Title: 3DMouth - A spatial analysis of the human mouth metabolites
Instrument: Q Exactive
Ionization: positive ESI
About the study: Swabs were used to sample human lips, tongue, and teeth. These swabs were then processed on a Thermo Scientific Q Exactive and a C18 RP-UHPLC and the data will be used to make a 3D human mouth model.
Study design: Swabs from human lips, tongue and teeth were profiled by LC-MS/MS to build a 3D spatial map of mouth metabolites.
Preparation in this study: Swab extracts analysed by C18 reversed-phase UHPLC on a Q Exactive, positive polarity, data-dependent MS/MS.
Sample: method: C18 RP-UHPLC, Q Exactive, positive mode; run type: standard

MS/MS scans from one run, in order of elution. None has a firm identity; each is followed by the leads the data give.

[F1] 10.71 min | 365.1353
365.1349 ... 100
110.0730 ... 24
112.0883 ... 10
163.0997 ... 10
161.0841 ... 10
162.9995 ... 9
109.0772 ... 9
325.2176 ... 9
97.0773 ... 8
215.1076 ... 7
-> Fragments with one fitting formula: 109.0772 C6H9N2+, 97.0773 C5H9N2+. Candidate ion formulas, none certain: C17H21N2O7+ 0.10. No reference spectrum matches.

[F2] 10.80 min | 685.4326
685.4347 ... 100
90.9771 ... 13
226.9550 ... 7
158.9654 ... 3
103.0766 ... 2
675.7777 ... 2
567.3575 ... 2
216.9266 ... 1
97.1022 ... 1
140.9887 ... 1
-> Ion formula probably C42H63NaO4P+. This ion alone may not settle the call.

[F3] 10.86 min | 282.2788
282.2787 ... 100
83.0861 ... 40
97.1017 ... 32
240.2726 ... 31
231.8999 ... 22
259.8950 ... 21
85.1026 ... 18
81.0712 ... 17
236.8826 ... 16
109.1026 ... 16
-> The ion is C18H36NO+.
